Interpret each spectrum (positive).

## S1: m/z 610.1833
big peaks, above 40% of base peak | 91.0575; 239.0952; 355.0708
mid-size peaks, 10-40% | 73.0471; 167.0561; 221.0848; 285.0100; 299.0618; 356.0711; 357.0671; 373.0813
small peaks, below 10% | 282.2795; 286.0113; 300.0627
Reads as siloxane background ion. Observed at 335 s.

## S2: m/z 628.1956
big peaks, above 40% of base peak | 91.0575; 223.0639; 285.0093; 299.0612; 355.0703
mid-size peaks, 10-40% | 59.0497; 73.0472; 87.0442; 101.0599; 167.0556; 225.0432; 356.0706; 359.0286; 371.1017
Reads as siloxane background ion. Observed at 347 s.

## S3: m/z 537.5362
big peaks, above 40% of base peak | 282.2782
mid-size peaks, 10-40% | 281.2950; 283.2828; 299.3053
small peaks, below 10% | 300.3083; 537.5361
[M+H]+ of C34H68N2O2; a weak lead is N-[2-(hexadecanoylamino)ethyl]hexadecanamide, CCCCCCCCCCCCCCCC(=O)NCCNC(=O)CCCCCCCCCCCCCCC or something close to it. Likely class: Fatty Acyls. Observed at 345 s.
Candidates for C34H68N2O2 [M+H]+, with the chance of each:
- 0.68 N-[2-(hexadecanoylamino)ethyl]hexadecanamide, CCCCCCCCCCCCCCCC(=O)NCCNC(=O)CCCCCCCCCCCCCCC
- 0.32 not listed
Annotated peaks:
- 281.2950: C18H37N2+
- 282.2782: C18H36NO+
- 299.3053: C18H39N2O+
- 537.5361: precursor

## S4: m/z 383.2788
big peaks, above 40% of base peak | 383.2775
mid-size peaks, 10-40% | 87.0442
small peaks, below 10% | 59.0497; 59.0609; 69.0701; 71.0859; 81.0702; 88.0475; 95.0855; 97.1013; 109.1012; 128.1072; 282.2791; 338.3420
Best ion formula, uncertain: C20H40NaO5+. This ion alone may not settle the call. Observed at 339 s.
Annotated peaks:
- 59.0497: C3H7O+
- 71.0859: C5H11+
- 81.0702: C6H9+
- 87.0442: C4H7O2+
- 95.0855: C7H11+
- 97.1013: C7H13+
- 109.1012: C8H13+
- 383.2775: precursor

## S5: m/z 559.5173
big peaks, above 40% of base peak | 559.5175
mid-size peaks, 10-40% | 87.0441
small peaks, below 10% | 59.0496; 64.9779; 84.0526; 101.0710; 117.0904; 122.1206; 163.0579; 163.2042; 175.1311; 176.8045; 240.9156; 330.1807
[M+Na]+ of C34H68N2O2; a weak lead is N-[2-(hexadecanoylamino)ethyl]hexadecanamide, CCCCCCCCCCCCCCCC(=O)NCCNC(=O)CCCCCCCCCCCCCCC or something close to it. Likely class: Fatty Acyls. This ion alone may not settle the call. Observed at 343 s.
Annotated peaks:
- 59.0496: C3H7O+
- 87.0441: C4H7O2+
- 101.0710: C4H9N2O+
- 117.0904: C6H13O2+
- 559.5175: precursor

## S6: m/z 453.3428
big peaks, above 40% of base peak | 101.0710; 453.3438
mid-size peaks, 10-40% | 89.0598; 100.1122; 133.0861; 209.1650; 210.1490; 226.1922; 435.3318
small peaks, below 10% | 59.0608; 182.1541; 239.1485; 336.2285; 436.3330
Best ion formula, uncertain: C24H45N4O4+. Observed at 340 s.
Annotated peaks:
- 59.0608: C2H7N2+
- 100.1122: C6H14N+
- 101.0710: C4H9N2O+
- 182.1541: C11H20NO+
- 209.1650: C12H21N2O+
- 210.1490: C12H20NO2+
- 226.1922: C12H24N3O+
- 336.2285: C18H30N3O3+ (loss of C6H15NO)
- 435.3318: C24H43N4O3+ (loss of H2O)
- 453.3438: precursor

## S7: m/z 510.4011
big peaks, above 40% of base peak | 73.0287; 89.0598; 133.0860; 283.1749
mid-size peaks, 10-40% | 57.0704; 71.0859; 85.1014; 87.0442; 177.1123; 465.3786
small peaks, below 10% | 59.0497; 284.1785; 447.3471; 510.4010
Likely formula C26H52O8 ([M+NH4]+, ion C26H56NO8+). Observed at 336 s.
Candidates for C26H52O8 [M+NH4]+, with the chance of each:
- 0.30 CCCCCCCCCCCCCC(=O)OCCOCCOCCOCCOCCOCCO
- 0.70 not listed
Annotated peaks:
- 57.0704: C4H9+
- 59.0497: C3H7O+
- 71.0859: C5H11+
- 73.0287: C3H5O2+
- 85.1014: C6H13+
- 87.0442: C4H7O2+
- 89.0598: C4H9O2+
- 133.0860: C6H13O3+
- 177.1123: C8H17O4+
- 283.1749: C12H27O7+
- 465.3786: C25H53O7+ (loss of CH3NO)
- 510.4010: precursor

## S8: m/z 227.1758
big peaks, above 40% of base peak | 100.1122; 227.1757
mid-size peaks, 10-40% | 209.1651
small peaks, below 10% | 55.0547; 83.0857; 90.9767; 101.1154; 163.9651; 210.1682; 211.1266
Likely formula C12H22N2O2 ([M+H]+, ion C12H23N2O2+). Observed at 341 s.
Candidates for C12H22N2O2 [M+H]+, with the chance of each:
- 0.47 1,8-diazacyclotetradecane-2,7-dione, O=C1CCCCC(=O)NCCCCCCN1
- 0.53 not listed
Annotated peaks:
- 83.0857: C6H11+ (loss of C6H12N2O2)
- 100.1122: C6H14N+ (loss of C6H9NO2)
- 209.1651: C12H21N2O+ (loss of H2O)
- 227.1757: precursor

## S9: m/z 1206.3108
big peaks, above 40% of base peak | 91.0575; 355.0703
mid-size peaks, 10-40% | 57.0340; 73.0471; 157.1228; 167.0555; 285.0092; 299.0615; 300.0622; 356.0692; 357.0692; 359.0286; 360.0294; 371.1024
Reads as siloxane background ion. Observed at 356 s.

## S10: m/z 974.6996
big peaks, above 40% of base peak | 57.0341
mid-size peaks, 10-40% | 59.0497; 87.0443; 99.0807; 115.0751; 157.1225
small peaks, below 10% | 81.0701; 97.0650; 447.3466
Fragments with one fitting formula: 87.0443 C4H7O2+, 81.0701 C6H9+, 59.0497 C3H7O+, 57.0341 C3H5O+. No confident formula. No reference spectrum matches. Observed at 344 s.

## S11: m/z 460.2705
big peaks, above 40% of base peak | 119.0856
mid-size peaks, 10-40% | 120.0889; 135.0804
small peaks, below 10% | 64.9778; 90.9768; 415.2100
Fragments with one fitting formula: 119.0856 C9H11+. No confident formula. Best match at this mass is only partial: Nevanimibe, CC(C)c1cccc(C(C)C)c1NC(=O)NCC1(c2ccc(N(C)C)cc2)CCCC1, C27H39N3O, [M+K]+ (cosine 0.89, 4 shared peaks). Observed at 360 s.

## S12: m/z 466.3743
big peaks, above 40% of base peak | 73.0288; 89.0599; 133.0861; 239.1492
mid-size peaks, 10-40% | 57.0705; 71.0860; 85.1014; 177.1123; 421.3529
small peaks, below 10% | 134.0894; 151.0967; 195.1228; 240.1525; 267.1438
Likely formula C24H48O7 ([M+NH4]+, ion C24H52NO7+). Likely class: Carboxylic acids and derivatives. Observed at 337 s.
Candidates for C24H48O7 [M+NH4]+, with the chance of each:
- 0.07 CCCCCCCCCCCCCC(=O)OCCOCCOCCOCCOCCO
- 0.07 CCCCCCCCCCCCCOCCOCCOCCOCCOCCOC=O (in silico)
- 0.04 CCCCCCCCCCCCOCCOCCOCCOCCOCCOC(C)=O
- 0.82 not listed
Annotated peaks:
- 57.0705: C4H9+
- 71.0860: C5H11+
- 73.0288: C3H5O2+
- 85.1014: C6H13+
- 151.0967: C6H15O4+
- 195.1228: C8H19O5+
- 239.1492: C10H23O6+
- 267.1438: C11H23O7+ (loss of C13H29N)
- 421.3529: C23H49O6+ (loss of CH3NO)

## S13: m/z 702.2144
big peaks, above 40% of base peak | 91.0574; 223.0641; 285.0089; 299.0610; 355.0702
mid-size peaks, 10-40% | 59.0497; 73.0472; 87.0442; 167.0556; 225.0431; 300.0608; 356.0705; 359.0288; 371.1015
Reads as siloxane background ion. Observed at 356 s.

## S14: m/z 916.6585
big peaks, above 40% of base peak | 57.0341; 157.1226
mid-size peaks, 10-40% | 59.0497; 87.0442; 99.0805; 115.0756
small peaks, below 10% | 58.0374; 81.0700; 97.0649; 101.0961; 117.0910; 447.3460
Fragments with one fitting formula: 87.0442 C4H7O2+, 81.0700 C6H9+, 59.0497 C3H7O+, 57.0341 C3H5O+. No confident formula. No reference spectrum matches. Observed at 342 s.

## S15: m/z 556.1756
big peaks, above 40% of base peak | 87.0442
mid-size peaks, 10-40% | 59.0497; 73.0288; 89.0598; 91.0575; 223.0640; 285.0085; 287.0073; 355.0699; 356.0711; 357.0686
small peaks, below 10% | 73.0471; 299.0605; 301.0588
Fragments with one fitting formula: 89.0598 C4H9O2+, 87.0442 C4H7O2+, 73.0288 C3H5O2+, 59.0497 C3H7O+. No confident formula. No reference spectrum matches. Observed at 340 s.

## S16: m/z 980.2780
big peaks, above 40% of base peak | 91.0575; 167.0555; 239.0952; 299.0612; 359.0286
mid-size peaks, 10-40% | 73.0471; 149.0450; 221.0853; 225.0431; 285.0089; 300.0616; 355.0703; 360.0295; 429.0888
Reads as siloxane background ion. Observed at 342 s.

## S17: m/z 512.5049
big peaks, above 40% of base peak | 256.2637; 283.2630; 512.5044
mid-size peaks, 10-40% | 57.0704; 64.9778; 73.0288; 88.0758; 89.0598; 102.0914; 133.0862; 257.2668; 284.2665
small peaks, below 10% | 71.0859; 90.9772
Composition C32H66NO3+; not identified further. A better scan would help confirm this. Observed at 358 s.
Annotated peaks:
- 57.0704: C4H9+
- 71.0859: C5H11+
- 73.0288: C3H5O2+
- 88.0758: C4H10NO+
- 102.0914: C5H12NO+
- 256.2637: C16H34NO+
- 283.2630: C18H35O2+
- 512.5044: precursor

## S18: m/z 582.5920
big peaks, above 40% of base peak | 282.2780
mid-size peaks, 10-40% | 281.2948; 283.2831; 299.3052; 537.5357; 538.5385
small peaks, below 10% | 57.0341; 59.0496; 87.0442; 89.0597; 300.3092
Likely N-[2-(hexadecanoylamino)ethyl]octadecanamide, CCCCCCCCCCCCCCCCCC(=O)NCCNC(=O)CCCCCCCCCCCCCCC or a close isomer (C36H72N2O2, [M+NH4]+). Observed at 348 s.
Candidates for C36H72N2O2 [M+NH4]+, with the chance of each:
- 0.71 N-[2-(hexadecanoylamino)ethyl]octadecanamide, CCCCCCCCCCCCCCCCCC(=O)NCCNC(=O)CCCCCCCCCCCCCCC
- 0.29 not listed
Annotated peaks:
- 57.0341: C3H5O+
- 59.0496: C3H7O+
- 87.0442: C4H7O2+
- 281.2948: C18H37N2+
- 282.2780: C18H36NO+
- 299.3052: C18H39N2O+
- 537.5357: C34H69N2O2+ (loss of C2H7N)

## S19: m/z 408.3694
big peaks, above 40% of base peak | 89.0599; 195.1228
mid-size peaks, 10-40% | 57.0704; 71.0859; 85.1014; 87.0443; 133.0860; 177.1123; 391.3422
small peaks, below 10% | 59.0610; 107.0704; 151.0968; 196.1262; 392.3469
[M+NH4]+ of C22H46O5; a weak lead is 2-[2-[2-(2-tetradecoxyethoxy)ethoxy]ethoxy]ethanol, CCCCCCCCCCCCCCOCCOCCOCCOCCO or something close to it. Observed at 340 s.
Candidates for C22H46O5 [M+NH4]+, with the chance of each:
- 0.69 2-[2-[2-(2-tetradecoxyethoxy)ethoxy]ethoxy]ethanol, CCCCCCCCCCCCCCOCCOCCOCCOCCO
- 0.31 not listed
Annotated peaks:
- 57.0704: C4H9+
- 71.0859: C5H11+
- 85.1014: C6H13+
- 87.0443: C4H7O2+
- 107.0704: C4H11O3+
- 151.0968: C6H15O4+
- 195.1228: C8H19O5+
- 391.3422: C22H47O5+ (loss of NH3)

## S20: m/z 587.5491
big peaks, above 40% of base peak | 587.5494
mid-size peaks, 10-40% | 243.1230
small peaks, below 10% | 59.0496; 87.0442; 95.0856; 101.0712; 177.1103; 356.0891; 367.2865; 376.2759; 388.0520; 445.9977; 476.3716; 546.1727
Best ion formula, uncertain: C36H72N2NaO2+. This ion alone may not settle the call. Observed at 343 s.

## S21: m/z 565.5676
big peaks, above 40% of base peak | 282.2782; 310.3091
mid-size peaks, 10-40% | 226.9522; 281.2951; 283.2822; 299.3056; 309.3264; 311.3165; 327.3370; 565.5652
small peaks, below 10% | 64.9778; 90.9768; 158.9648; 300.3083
Likely N-[2-(hexadecanoylamino)ethyl]octadecanamide, CCCCCCCCCCCCCCCCCC(=O)NCCNC(=O)CCCCCCCCCCCCCCC or a close isomer (C36H72N2O2, [M+H]+). Likely class: Fatty Acyls. Observed at 356 s.
Candidates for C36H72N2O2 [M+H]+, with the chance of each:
- 0.73 N-[2-(hexadecanoylamino)ethyl]octadecanamide, CCCCCCCCCCCCCCCCCC(=O)NCCNC(=O)CCCCCCCCCCCCCCC
- 0.27 not listed
Annotated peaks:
- 281.2951: C18H37N2+
- 282.2782: C18H36NO+
- 299.3056: C18H39N2O+
- 309.3264: C20H41N2+
- 310.3091: C20H40NO+
- 327.3370: C20H43N2O+
- 565.5652: precursor

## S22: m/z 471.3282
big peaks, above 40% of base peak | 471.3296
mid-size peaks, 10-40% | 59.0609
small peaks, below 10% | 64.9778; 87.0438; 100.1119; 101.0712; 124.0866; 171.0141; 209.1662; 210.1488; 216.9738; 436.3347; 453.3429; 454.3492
Best ion formula, uncertain: C24H48NaO7+. This ion alone may not settle the call. Observed at 338 s.

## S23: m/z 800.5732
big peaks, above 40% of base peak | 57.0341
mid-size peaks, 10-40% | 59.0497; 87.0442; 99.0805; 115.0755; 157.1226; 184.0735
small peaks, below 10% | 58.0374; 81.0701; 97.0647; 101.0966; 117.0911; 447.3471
Fragments with one fitting formula: 101.0966 C6H13O+, 87.0442 C4H7O2+, 81.0701 C6H9+, 59.0497 C3H7O+, 57.0341 C3H5O+. No confident formula. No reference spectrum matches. Observed at 335 s.

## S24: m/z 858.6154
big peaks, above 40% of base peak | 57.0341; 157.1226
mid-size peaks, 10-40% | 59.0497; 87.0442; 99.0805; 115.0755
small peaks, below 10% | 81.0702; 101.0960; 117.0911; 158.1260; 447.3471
Best ion formula, uncertain: C43H88NO15+. Observed at 339 s.
Annotated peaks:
- 57.0341: C3H5O+
- 59.0497: C3H7O+
- 81.0702: C6H9+
- 87.0442: C4H7O2+
- 99.0805: C6H11O+
- 101.0960: C6H13O+
- 115.0755: C6H11O2+
- 117.0911: C6H13O2+
- 157.1226: C9H17O2+
- 447.3471: C28H47O4+

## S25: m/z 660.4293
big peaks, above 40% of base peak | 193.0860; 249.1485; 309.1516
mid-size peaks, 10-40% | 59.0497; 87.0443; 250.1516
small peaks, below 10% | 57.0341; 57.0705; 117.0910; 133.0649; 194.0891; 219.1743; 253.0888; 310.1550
[M+NH4]+ of C38H58O6S; best candidate, uncertain: Antioxidant 1035, CC(C)(C)c1cc(CCC(=O)OCCSCCOC(=O)CCc2cc(C(C)(C)C)c(O)c(C(C)(C)C)c2)cc(C(C)(C)C)c1O. Observed at 346 s.
Candidates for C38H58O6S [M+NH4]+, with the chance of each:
- 0.54 Antioxidant 1035, CC(C)(C)c1cc(CCC(=O)OCCSCCOC(=O)CCc2cc(C(C)(C)C)c(O)c(C(C)(C)C)c2)cc(C(C)(C)C)c1O
- 0.16 CC(OC(=O)CCc1cc(C(C)(C)C)c(O)c(C(C)(C)C)c1)SC(C)OC(=O)CCc1cc(C(C)(C)C)c(O)c(C(C)(C)C)c1
- 0.04 CC(C)(C)c1cc(CCC(=O)OCCSCCOC(=O)CCc2cc(C(C)(C)C)cc(C(C)(C)C)c2O)c(O)c(C(C)(C)C)c1
- 0.26 not listed
Annotated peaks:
- 57.0705: C4H9+
- 59.0497: C3H7O+
- 87.0443: C4H7O2+
- 117.0910: C6H13O2+
- 133.0649: C9H9O+
- 193.0860: C11H13O3+
- 249.1485: C15H21O3+
- 309.1516: C17H25O3S+

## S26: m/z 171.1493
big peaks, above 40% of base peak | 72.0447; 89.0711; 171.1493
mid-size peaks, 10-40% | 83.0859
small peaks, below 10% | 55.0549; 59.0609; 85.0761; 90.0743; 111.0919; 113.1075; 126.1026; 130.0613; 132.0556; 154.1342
Likely formula C9H18N2O ([M+H]+, ion C9H19N2O+). Observed at 355 s.
Candidates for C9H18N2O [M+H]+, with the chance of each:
- 0.27 3-Cyclohexyl-1,1-dimethylurea, CN(C)C(=O)NC1CCCCC1
- 0.73 not listed
Annotated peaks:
- 55.0549: C4H7+ (loss of C5H12N2O)
- 59.0609: C2H7N2+ (loss of C7H12O)
- 72.0447: C3H6NO+ (loss of C6H13N)
- 83.0859: C6H11+ (loss of C3H8N2O)
- 85.0761: C4H9N2+ (loss of C5H10O)
- 89.0711: C3H9N2O+ (loss of C6H10)
- 111.0919: C6H11N2+ (loss of C3H8O)
- 113.1075: C6H13N2+ (loss of C3H6O)
- 171.1493: precursor

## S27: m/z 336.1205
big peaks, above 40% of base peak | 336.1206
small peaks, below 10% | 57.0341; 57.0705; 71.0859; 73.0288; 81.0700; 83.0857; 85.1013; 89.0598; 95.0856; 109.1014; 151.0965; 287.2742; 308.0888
Likely formula C18H19NO4 ([M+Na]+, ion C18H19NNaO4+). Observed at 341 s.
Candidates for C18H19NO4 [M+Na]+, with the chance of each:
- 0.18 Coumarin 314, CCOC(=O)c1cc2cc3c4c(c2oc1=O)CCCN4CCC3
- 0.82 not listed
Annotated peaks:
- 57.0341: C3H5O+
- 57.0705: C4H9+
- 71.0859: C5H11+
- 73.0288: C3H5O2+
- 81.0700: C6H9+
- 83.0857: C6H11+
- 85.1013: C6H13+
- 95.0856: C7H11+
- 109.1014: C8H13+
- 308.0888: C16H15NNaO4+ (loss of C2H4)
- 336.1206: precursor

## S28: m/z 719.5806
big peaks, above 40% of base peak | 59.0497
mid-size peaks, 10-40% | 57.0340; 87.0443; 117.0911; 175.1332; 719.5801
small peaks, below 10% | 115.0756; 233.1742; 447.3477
Ranked ion formulas (unconfirmed): C44H79O7+, score 0.66. Top candidate: [M+H]+ of C44H78O7. Assuming C44H79O7+: peaks explained: 447.3477 C28H47O4+, 233.1742 C12H25O4+, 175.1332 C9H19O3+, 117.0911 C6H13O2+, 115.0756 C6H11O2+, 87.0443 C4H7O2+, 59.0497 C3H7O+, 57.0340 C3H5O+. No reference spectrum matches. Observed at 347 s.

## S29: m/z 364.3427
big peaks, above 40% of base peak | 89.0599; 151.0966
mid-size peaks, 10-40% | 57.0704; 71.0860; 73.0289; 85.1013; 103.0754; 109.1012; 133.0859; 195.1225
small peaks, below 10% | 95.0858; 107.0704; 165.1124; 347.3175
[M+NH4]+ of C20H42O4; a weak lead is 2-[2-(2-tetradecoxyethoxy)ethoxy]ethanol, CCCCCCCCCCCCCCOCCOCCOCCO or something close to it. Likely class: Organooxygen compounds. Observed at 341 s.
Candidates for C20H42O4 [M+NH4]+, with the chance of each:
- 0.61 2-[2-(2-tetradecoxyethoxy)ethoxy]ethanol, CCCCCCCCCCCCCCOCCOCCOCCO
- 0.39 not listed
Annotated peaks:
- 57.0704: C4H9+
- 71.0860: C5H11+
- 73.0289: C3H5O2+
- 85.1013: C6H13+
- 95.0858: C7H11+
- 103.0754: C5H11O2+
- 107.0704: C4H11O3+
- 109.1012: C8H13+
- 151.0966: C6H15O4+
- 165.1124: C7H17O4+ (loss of C13H29N)
- 347.3175: C20H43O4+ (loss of NH3)

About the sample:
MS platform: Q Exactive
Preparation in this study: C18 reversed-phase UHPLC, Thermo Q Exactive, positive mode LC-MS/MS.
Run details: run type: standard; method: C18 RP UHPLC, positive LC-MS/MS, Q Exactive; material: standard mix
Data set: Kulomo-related molecule 94NPD1
MassIVE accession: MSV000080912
